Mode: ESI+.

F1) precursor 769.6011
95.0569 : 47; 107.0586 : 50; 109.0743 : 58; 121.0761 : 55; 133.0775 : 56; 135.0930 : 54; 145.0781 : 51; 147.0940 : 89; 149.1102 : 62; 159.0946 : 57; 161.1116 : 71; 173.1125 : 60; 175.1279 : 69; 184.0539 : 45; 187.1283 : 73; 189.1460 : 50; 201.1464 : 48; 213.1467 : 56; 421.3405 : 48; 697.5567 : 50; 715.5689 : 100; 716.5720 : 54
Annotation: Neutral losses: 3 H2O to 715.5689. Fragments with one fitting formula: 121.0761 C7H9N2+. tR 5.4 min.

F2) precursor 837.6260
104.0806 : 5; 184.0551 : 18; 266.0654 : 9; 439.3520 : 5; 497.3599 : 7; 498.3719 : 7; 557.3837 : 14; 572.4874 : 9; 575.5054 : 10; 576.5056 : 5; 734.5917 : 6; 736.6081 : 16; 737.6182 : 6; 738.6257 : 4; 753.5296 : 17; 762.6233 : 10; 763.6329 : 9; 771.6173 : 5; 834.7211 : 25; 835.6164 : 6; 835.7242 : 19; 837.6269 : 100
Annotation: No annotation. tR 7.0 min.

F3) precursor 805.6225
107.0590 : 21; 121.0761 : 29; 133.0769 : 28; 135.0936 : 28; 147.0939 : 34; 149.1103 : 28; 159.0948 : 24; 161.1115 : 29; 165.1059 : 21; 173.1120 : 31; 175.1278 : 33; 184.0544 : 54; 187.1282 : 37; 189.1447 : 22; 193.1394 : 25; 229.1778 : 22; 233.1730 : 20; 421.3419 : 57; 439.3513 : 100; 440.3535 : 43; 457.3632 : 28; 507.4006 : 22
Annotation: Fragments with one fitting formula: 121.0761 C7H9N2+. tR 5.5 min.

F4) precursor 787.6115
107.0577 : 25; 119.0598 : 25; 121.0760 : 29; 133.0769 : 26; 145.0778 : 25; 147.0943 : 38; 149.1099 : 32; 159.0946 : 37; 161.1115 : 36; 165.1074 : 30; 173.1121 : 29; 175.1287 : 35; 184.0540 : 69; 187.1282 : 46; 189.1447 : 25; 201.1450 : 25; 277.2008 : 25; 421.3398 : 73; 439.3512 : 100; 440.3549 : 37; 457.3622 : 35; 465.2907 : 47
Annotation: Fragments with one fitting formula: 121.0760 C7H9N2+, 119.0598 C7H7N2+. tR 5.1 min.

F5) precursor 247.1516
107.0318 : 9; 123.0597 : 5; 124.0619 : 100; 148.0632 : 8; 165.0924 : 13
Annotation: Not annotated. tR 8.0 min.

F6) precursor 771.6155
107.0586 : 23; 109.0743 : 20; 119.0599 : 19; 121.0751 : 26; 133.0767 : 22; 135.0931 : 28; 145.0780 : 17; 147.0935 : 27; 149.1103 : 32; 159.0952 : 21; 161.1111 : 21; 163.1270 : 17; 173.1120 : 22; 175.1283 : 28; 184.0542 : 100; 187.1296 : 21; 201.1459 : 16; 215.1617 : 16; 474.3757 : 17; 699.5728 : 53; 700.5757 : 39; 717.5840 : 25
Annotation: Neutral losses: 3 H2O to 717.5840. Fragments with one fitting formula: 121.0751 C7H9N2+, 119.0599 C7H7N2+. tR 6.1 min.

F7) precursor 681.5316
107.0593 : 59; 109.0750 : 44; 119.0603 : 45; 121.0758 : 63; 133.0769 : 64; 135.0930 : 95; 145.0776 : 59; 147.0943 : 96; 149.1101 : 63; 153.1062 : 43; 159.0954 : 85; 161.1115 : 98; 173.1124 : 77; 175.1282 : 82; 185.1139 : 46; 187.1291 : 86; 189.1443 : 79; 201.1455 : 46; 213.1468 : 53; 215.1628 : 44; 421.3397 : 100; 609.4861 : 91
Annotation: Fragments with one fitting formula: 121.0758 C7H9N2+, 119.0603 C7H7N2+. tR 5.1 min.

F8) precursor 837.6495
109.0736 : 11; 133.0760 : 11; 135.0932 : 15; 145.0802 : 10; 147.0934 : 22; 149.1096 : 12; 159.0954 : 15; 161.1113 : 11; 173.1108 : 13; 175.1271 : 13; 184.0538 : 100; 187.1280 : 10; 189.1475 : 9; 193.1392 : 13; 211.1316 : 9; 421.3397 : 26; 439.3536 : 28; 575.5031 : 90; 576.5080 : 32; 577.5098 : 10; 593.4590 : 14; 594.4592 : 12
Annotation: Fragments with one fitting formula: 133.0760 C8H9N2+. tR 5.5 min.

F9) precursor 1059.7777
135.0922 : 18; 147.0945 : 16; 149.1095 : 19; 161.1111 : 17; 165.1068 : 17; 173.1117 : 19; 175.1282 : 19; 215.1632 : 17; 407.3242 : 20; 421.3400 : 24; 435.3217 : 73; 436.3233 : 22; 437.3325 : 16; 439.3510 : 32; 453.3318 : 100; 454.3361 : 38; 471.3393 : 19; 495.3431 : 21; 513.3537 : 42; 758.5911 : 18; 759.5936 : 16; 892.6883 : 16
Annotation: Unassigned. tR 5.2 min.

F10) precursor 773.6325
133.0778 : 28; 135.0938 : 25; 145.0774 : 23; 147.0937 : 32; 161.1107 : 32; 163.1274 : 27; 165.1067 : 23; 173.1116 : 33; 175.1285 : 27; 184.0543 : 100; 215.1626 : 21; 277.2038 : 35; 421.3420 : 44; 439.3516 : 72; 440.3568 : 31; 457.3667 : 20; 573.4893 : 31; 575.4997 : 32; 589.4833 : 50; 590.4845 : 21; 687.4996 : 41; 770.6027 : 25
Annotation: No annotation. tR 6.7 min.

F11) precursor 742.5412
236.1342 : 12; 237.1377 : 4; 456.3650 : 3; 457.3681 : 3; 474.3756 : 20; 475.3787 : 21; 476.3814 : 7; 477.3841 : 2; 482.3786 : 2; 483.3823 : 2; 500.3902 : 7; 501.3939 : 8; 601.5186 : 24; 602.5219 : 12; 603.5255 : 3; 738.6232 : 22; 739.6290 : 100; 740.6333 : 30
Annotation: Best ion formula, uncertain: C41H77NO8P+. Some main peaks are unassigned, so the spectrum may be mixed. tR 7.0 min.

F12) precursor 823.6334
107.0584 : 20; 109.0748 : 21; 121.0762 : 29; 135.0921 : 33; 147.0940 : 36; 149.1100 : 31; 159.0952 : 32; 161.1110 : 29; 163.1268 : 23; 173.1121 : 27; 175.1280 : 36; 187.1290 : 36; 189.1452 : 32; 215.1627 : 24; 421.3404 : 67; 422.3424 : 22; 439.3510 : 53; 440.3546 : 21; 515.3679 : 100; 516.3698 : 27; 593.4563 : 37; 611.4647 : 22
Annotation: Fragments with one fitting formula: 135.0921 C8H11N2+, 121.0762 C7H9N2+. tR 5.1 min.

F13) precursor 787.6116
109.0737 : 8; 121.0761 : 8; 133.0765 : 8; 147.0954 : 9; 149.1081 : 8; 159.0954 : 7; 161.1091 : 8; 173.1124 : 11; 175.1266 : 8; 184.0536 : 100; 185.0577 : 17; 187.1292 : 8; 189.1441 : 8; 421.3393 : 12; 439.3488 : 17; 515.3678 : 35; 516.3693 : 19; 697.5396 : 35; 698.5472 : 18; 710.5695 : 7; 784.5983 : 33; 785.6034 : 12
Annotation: Fragments with one fitting formula: 133.0765 C8H9N2+, 121.0761 C7H9N2+. tR 5.6 min.

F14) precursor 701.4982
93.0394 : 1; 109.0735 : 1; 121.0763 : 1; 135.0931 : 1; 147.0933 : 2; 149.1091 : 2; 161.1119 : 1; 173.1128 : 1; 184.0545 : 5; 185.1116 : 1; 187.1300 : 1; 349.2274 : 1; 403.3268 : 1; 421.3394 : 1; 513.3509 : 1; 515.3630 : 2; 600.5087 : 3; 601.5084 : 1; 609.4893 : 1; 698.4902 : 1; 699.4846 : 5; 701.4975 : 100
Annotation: Fragments with one fitting formula: 121.0763 C7H9N2+. tR 5.3 min.

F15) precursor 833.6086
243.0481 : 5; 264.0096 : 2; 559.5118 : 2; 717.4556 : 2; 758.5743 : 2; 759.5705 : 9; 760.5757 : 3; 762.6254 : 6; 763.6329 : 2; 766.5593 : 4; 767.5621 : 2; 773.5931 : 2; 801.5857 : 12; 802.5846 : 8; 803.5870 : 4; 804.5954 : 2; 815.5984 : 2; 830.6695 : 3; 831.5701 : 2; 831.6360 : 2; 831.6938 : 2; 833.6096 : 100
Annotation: Neutral losses: H2O to 815.5984, C2H5NO2 to 758.5743. tR 8.7 min.

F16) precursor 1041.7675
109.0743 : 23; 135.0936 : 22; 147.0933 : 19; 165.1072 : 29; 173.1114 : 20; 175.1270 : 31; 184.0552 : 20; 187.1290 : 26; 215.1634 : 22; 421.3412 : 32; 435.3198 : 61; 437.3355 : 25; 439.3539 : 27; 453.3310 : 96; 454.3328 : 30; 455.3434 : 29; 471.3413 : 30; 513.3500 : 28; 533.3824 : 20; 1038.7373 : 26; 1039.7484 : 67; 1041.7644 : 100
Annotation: Not annotated. tR 5.2 min.

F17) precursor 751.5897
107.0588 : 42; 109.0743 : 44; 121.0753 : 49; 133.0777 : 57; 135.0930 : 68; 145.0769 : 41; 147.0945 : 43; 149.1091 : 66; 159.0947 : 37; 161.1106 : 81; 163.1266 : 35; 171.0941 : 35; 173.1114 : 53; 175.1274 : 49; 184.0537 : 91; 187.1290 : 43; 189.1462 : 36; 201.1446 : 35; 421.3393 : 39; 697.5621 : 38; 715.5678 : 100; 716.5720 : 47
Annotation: Neutral losses: 2 H2O to 715.5678. Fragments with one fitting formula: 121.0753 C7H9N2+. tR 5.4 min.

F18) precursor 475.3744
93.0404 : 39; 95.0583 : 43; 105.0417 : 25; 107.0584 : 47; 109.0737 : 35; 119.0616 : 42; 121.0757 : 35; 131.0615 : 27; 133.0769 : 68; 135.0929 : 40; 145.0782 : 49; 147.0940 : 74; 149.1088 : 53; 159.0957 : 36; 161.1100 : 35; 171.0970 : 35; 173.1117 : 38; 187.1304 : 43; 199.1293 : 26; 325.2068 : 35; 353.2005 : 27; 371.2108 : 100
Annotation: Fragments with one fitting formula: 121.0757 C7H9N2+. tR 5.7 min.

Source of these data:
Sample origin: Cortinarius causticus
Mass spectrometer: impact HD
Extract: methanol
Material: mushroom fruiting body tissue
Setting: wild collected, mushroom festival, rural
Data set: Mount Pisgah Mushrooms 2019 Samples
Repository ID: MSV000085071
